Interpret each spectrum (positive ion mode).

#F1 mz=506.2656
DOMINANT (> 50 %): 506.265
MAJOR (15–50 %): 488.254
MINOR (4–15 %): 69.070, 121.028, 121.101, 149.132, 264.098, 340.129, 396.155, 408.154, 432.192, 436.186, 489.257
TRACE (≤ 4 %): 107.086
Mass differences fit H2O to 488.254. Formula candidates: C29H36N3O5+ (score 0.64, explains 95%). The first would be C29H35N3O5 as [M+H]+. Assuming C29H36N3O5+: fragments: 488.254 C29H34N3O4+, 436.186 C24H26N3O5+, 432.192 C25H26N3O4+, 408.154 C22H22N3O5+, 396.155 C21H22N3O5+, 340.129 C18H18N3O4+, 264.098 C12H14N3O4+, 149.132 C11H17+, 121.101 C9H13+, 121.028 C7H5O2+, 107.086 C8H11+, 69.070 C5H9+. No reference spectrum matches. Retention 6.7 min.

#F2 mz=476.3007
DOMINANT (> 50 %): 191.107 [C12H15O2+ from *C(C)(C)c1ccc(OCC2CO2)cc1]
MAJOR (15–50 %): 135.080 [C9H11O+]
MINOR (4–15 %): 173.096 [C12H13O+], 192.110, 309.206 [C18H29O4+ from *C(C)(C)c1ccc(OCC(O)COCCOCCCC)cc1], 323.164
TRACE (≤ 4 %): 101.060, 161.096
Likely CCCCOCCOCC(O)COc1ccc(C(C)(C)c2ccc(OCC3CO3)cc2)cc1 (C27H38O6, [M+NH4]+). Likely class: Benzene and substituted derivatives. Confidence 0.78. Retention 6.7 min.
Structure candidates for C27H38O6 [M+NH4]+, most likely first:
  CCCCOCCOCC(O)COc1ccc(C(C)(C)c2ccc(OCC3CO3)cc2)cc1: 0.78
  none of these: 0.22

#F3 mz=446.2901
DOMINANT (> 50 %): 139.039 [C7H7O3+], 297.149, 351.195 [C23H27O3+ (C3H13NO2 lost)]
MAJOR (15–50 %): 83.049 [C5H7O+], 111.081 [C7H11O+], 143.086 [C11H11+], 149.132 [C11H17+], 167.070 [C9H11O3+], 181.086 [C10H13O3+], 193.086 [C11H13O3+], 197.133 [C15H17+], 224.128 [C12H18NO3+], 257.118 [C16H17O3+], 285.149 [C18H21O3+]
Tentative composition C26H40NO5+. Confidence 0.61. Retention 6.5 min.

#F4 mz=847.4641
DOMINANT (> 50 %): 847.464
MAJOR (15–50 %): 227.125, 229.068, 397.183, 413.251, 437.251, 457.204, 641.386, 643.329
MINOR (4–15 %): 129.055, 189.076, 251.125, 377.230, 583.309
Low-mass fragments fit 129.055 C6H9O3+. No confident formula. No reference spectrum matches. Retention 6.6 min.

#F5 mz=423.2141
DOMINANT (> 50 %): 423.214 [C24H32NaO5+ (precursor)]
MAJOR (15–50 %): 323.125 [C18H20NaO4+], 391.188 [C23H28NaO4+ (CH4O lost)]
MINOR (4–15 %): 305.115 [C18H18NaO3+], 319.131 [C19H20NaO3+], 392.192, 393.204 [C23H30NaO4+ (CH2O lost)]
TRACE (≤ 4 %): 283.094 [C15H16NaO4+], 285.110 [C15H18NaO4+], 307.130 [C18H20NaO3+], 317.136 [C16H22NaO5+], 324.129, 331.152 [C17H24NaO5+ (C7H8 lost)], 338.149 [C19H23NaO4+•]
Ion C24H32NaO5+, likely [M+Na]+ of C24H32O5; structure open. Another ion of the same compound would help confirm this. Confidence 0.84. Retention 6.7 min.

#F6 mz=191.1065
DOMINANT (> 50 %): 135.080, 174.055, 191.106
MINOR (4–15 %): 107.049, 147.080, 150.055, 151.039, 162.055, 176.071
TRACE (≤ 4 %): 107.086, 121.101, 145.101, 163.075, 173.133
Composition C12H15O2+; not identified further. Retention 6.7 min.

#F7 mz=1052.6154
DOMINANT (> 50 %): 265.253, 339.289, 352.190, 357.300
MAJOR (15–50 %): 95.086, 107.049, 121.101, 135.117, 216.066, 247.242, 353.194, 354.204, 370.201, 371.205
Low-mass fragments fit 135.117 C10H15+, 121.101 C9H13+, 107.049 C7H7O+, 95.086 C7H11+. No confident formula. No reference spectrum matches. Retention 6.5 min.

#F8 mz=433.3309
DOMINANT (> 50 %): 273.221 [C19H29O+]
MAJOR (15–50 %): 161.132 [C12H17+], 255.211 [C19H27+], 415.321 [C27H43O3+ (H2O lost)], 433.332 [C27H45O4+ (precursor)]
MINOR (4–15 %): 85.065 [C5H9O+], 113.060 [C6H9O2+], 147.117 [C11H15+], 274.225, 357.279 [C24H37O2+ (C3H8O2 lost)], 416.324
TRACE (≤ 4 %): 121.101, 159.117, 256.214
[M+H]+ of C27H44O4; a weak lead is Barbourgenin, CC1C2C(CC3C4CCC5CC(O)CCC5(C)C4CCC32C)OC12CCC(CO)CO2 or something close to it. Confidence 0.50. Retention 6.5 min.

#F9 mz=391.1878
DOMINANT (> 50 %): 391.188 [C23H28NaO4+ (precursor)]
MAJOR (15–50 %): 149.023 [C8H5O3+]
MINOR (4–15 %): 71.086 [C5H11+], 305.115 [C18H18NaO3+ (C5H10O lost)], 306.121, 373.175
TRACE (≤ 4 %): 57.070 [C4H9+], 111.080 [C7H11O+], 150.027, 167.034 [C8H7O4+], 215.068 [C11H12NaO3+], 241.084 [C13H14NaO3+], 249.164 [C19H21+], 285.110 [C15H18NaO4+]
Tentative composition C23H28NaO4+. Another ion of the same compound would help confirm this. Confidence 0.81. Retention 6.6 min.

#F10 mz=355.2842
DOMINANT (> 50 %): 81.070 [C6H9+], 95.086 [C7H11+], 107.049 [C7H7O+], 109.101 [C8H13+], 121.101 [C9H13+], 123.117 [C9H15+], 149.133 [C11H17+], 245.226 [C18H29+], 263.237 [C18H31O+ (C3H8O3 lost)], 337.273 [C21H37O3+ (H2O lost)]
MAJOR (15–50 %): 67.054 [C5H7+], 83.086 [C6H11+], 192.102, 193.105
Ion C21H39O4+, likely [M+H]+ of C21H38O4; structure open. Confidence 0.94. Retention 6.6 min.

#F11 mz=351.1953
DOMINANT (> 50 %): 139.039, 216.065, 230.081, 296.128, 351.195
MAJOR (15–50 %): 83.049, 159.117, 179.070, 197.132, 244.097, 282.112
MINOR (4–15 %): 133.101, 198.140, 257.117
Tentative composition C23H27O3+. Retention 6.5 min.

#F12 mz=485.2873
DOMINANT (> 50 %): 313.274 [C19H37O3+]
MINOR (4–15 %): 57.070 [C4H9+], 71.086 [C5H11+], 83.086 [C6H11+], 85.101 [C6H13+], 95.086 [C7H11+], 98.984 [H4O4P+], 109.101 [C8H13+], 155.010 [C3H8O5P+], 170.154, 253.177, 273.073 [C8H18O8P+], 314.277, 449.266 [C22H42O7P+ (2 H2O lost)]
Tentatively the lipid LPG 16:0 (C22H45O9P, [M+H]+). Confidence 0.68. Retention 6.5 min.

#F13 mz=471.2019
DOMINANT (> 50 %): 207.102 [C12H15O3+], 219.101 [C13H15O3+], 471.201 [C26H31O8+ (precursor)]
MAJOR (15–50 %): 211.096 [C11H15O4+], 253.107 [C13H17O5+]
MINOR (4–15 %): 97.065 [C6H9O+], 99.044 [C5H7O2+], 155.070 [C8H11O3+], 181.049 [C9H9O4+], 189.091 [C12H13O2+], 208.105, 220.105, 261.112 [C15H17O4+], 429.299
Ion C26H31O8+, likely [M+H]+ of C26H30O8; structure open. Confidence 0.88. Retention 6.6 min.

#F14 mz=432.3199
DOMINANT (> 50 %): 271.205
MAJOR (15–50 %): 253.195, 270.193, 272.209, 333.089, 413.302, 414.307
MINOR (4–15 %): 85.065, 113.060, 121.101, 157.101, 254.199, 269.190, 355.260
Low-mass fragments fit 157.101 C12H13+, 121.101 C9H13+, 113.060 C6H9O2+, 85.065 C5H9O+. No confident formula. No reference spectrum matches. Retention 6.6 min.

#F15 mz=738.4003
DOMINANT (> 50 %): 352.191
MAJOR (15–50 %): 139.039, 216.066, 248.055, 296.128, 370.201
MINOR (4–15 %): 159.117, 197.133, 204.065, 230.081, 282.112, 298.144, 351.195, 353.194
Low-mass fragments fit 159.117 C12H15+, 139.039 C7H7O3+. No confident formula. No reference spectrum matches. Retention 6.5 min.

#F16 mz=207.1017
DOMINANT (> 50 %): 207.102 [C12H15O3+ (precursor)]
MAJOR (15–50 %): 140.034
MINOR (4–15 %): 100.039, 107.049 [C7H7O+], 137.060 [C8H9O2+ (C4H6O lost)], 151.075 [C9H11O2+ (C3H4O lost)], 179.107 [C11H15O2+ (CO lost)], 189.091 [C12H13O2+ (H2O lost)]
TRACE (≤ 4 %): 108.052, 123.044 [C7H7O2+ (C5H8O lost)], 123.080 [C8H11O+ (C4H4O2 lost)], 125.060 [C7H9O2+ (C5H6O lost)], 135.044 [C8H7O2+ (C4H8O lost)], 161.096 [C11H13O+ (CH2O2 lost)]
Composition C12H15O3+; not identified further. Confidence 0.99. Retention 6.4 min.

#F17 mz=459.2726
DOMINANT (> 50 %): 191.107 [C12H15O2+]
MAJOR (15–50 %): 135.080 [C9H11O+], 278.175
MINOR (4–15 %): 59.061, 123.080 [C8H11O+], 173.096 [C12H13O+], 192.110, 279.178, 309.206 [C18H29O4+], 323.164
TRACE (≤ 4 %): 101.060, 154.050, 161.096, 235.133
[M+H]+ of C27H38O6; best candidate, uncertain: CCCCOCCOCC(O)COc1ccc(C(C)(C)c2ccc(OCC3CO3)cc2)cc1. Likely class: Benzene and substituted derivatives. Confidence 0.69. Retention 6.7 min.
Structure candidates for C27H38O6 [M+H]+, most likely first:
  CCCCOCCOCC(O)COc1ccc(C(C)(C)c2ccc(OCC3CO3)cc2)cc1: 0.69
  none of these: 0.31

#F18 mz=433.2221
DOMINANT (> 50 %): 127.075 [C7H11O2+]
MAJOR (15–50 %): 272.209, 275.128 [C16H19O4+], 333.089
MINOR (4–15 %): 85.065 [C5H9O+], 109.065 [C7H9O+], 139.039 [C7H7O3+], 195.065 [C10H11O4+], 245.117 [C15H17O3+], 254.199, 271.206 [C19H27O+], 273.221 [C19H29O+], 391.187, 414.307
Ion C24H33O7+, likely [M+H]+ of C24H32O7; structure open. Confidence 0.85. Retention 6.7 min.

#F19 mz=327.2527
DOMINANT (> 50 %): 81.070 [C6H9+], 95.086 [C7H11+], 101.060 [C5H9O2+], 109.101 [C8H13+], 221.154, 231.211 [C17H27+ (C2H8O4 lost)]
MAJOR (15–50 %): 62.060, 67.054 [C5H7+], 69.070 [C5H9+], 107.049 [C7H7O+], 119.086 [C9H11+], 121.101 [C9H13+], 133.101 [C10H13+], 139.039 [C7H7O3+]
Ion C19H35O4+, likely [M+H]+ of C19H34O4; structure open. Likely class: Fatty Acyls. Confidence 0.82. Retention 6.7 min.

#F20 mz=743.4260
DOMINANT (> 50 %): 107.049 [C7H7O+], 354.206 [C22H28NO3+], 372.217 [C22H30NO4+]
MAJOR (15–50 %): 206.081 [C11H12NO3+], 355.210
MINOR (4–15 %): 69.070 [C5H9+], 149.132 [C11H17+], 156.065 [C7H10NO3+], 192.102 [C11H14NO2+], 248.164 [C15H22NO2+], 250.071 [C12H12NO5+], 298.144 [C18H20NO3+], 300.159 [C18H22NO3+], 373.220
Tentative composition C44H59N2O8+. Another ion of the same compound would help confirm this. Confidence 0.78. Retention 6.5 min.

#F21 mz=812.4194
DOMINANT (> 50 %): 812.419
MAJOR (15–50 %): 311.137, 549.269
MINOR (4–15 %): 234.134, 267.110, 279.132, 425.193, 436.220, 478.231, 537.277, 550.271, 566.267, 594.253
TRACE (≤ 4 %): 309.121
No confident formula. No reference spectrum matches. Retention 6.6 min.

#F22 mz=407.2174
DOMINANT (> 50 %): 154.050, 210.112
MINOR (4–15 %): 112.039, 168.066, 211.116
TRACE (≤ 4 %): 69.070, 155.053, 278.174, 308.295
Low-mass fragments fit 168.066 C8H10NO3+, 154.050 C7H8NO3+. No confident formula. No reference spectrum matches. Retention 6.6 min.

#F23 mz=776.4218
DOMINANT (> 50 %): 58.065 [C3H8N+], 100.112 [C6H14N+], 400.186 [C21H26N3O5+]
MAJOR (15–50 %): 70.065 [C4H8N+], 303.170 [C17H23N2O3+], 527.286 [C28H39N4O6+]
MINOR (4–15 %): 218.118 [C13H16NO2+], 234.112 [C13H16NO3+], 315.134 [C17H19N2O4+], 388.186 [C20H26N3O5+], 401.189, 418.197 [C21H28N3O6+], 515.286 [C27H39N4O6+], 758.410 [C42H56N5O8+ (H2O lost)]
Ion C42H58N5O9+, likely [M+H]+ of C42H57N5O9; structure open. Likely class: Peptidomimetics. Confidence 0.81. Retention 6.5 min.

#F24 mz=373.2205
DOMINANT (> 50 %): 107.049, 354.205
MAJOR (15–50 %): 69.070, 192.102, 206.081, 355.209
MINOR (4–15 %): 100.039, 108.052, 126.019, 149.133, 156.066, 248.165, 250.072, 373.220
Low-mass fragments fit 156.066 C7H10NO3+, 149.133 C11H17+, 126.019 C5H4NO3+, 107.049 C7H7O+, 100.039 C4H6NO2+, 69.070 C5H9+. No confident formula. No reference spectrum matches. Retention 6.6 min.

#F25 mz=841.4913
DOMINANT (> 50 %): 841.491 [C42H74NaO15+ (precursor)]
MAJOR (15–50 %): 189.076 [C8H13O5+], 243.048 [C8H12NaO7+]
MINOR (4–15 %): 95.010 [C3H4NaO2+], 113.021 [C3H6NaO3+], 129.055 [C6H9O3+], 169.047 [C6H10NaO4+], 185.042 [C6H10NaO5+], 199.058 [C7H12NaO5+], 201.037 [C6H10NaO6+], 439.172, 453.282 [C23H42NaO7+], 495.293 [C25H44NaO8+], 593.364
[M+Na]+ of C42H74O15; a weak lead is Roselipin 2B, CCC(C)CC(C)CC(C)C(OC1OC(COC(C)=O)C(O)C(O)C1O)C(C)C=C(C)C(O)C(C)C=C(C)C(O)C(C)C=C(C)C(=O)OCC(O)C(O)C(O)CO or something close to it. This scan alone may not settle the call. Confidence 0.69. Retention 6.7 min.
Structure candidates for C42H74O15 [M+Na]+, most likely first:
  Roselipin 2B, CCC(C)CC(C)CC(C)C(OC1OC(COC(C)=O)C(O)C(O)C1O)C(C)C=C(C)C(O)C(C)C=C(C)C(O)C(C)C=C(C)C(=O)OCC(O)C(O)C(O)CO: 0.69
  none of these: 0.31

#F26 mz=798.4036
DOMINANT (> 50 %): 798.404 [C42H57N5NaO9+ (precursor)]
MAJOR (15–50 %): 311.137 [C16H20N2NaO3+], 436.221, 549.269 [C28H38N4NaO6+]
MINOR (4–15 %): 178.071 [C6H12NO5+], 234.134 [C10H20NO5+], 267.110 [C14H16N2NaO2+], 279.132 [C12H20N2NaO4+], 309.121 [C16H18N2NaO3+], 478.231, 550.271, 566.267, 594.253 [C28H37N5NaO8+]
TRACE (≤ 4 %): 312.140
Ion C42H57N5NaO9+, likely [M+Na]+ of C42H57N5O9; structure open. Likely class: Peptidomimetics. Another ion of the same compound would help confirm this. Confidence 0.75. Retention 6.5 min.

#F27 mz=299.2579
DOMINANT (> 50 %): 69.070 [C5H9+], 81.070 [C6H9+], 83.086 [C6H11+], 95.086 [C7H11+], 97.101 [C7H13+], 248.055
MAJOR (15–50 %): 97.065 [C6H9O+], 107.049 [C7H7O+], 109.101 [C8H13+], 111.117 [C8H15+], 121.101 [C9H13+], 194.118, 245.226 [C18H29+ (3 H2O lost)], 263.237 [C18H31O+ (2 H2O lost)]
Composition C18H35O3+; not identified further. Confidence 1.00. Retention 6.6 min.
Structure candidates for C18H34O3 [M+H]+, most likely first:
  FA 18:1+1O, CCCCCCCCC1OC1CCCCCCCC(=O)O: 0.07
  none of these: 0.93

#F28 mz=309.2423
DOMINANT (> 50 %): 81.070 [C6H9+], 95.086 [C7H11+], 101.060 [C5H9O2+], 109.101 [C8H13+], 140.034, 231.211 [C17H27+ (C2H6O3 lost)], 278.175
MAJOR (15–50 %): 67.054 [C5H7+], 69.070 [C5H9+], 119.086 [C9H11+], 133.101 [C10H13+], 154.050, 155.070 [C8H11O3+], 292.191
Composition C19H33O3+; not identified further. Confidence 0.98. Retention 6.7 min.

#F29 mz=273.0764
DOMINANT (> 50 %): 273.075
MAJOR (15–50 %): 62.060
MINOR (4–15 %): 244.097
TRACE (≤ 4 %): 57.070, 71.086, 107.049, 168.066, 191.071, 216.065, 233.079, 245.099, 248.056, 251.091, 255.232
Composition C15H13O5+; not identified further. This scan alone may not settle the call. Retention 6.6 min.

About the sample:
Source given for the study: Alternaria
MS platform: Q Exactive
Sample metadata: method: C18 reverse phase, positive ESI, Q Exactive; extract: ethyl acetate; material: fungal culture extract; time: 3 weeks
Dataset: Chemical and Genetic Fungal Diversity
Keywords: LCMS, ALTERNARIA
MassIVE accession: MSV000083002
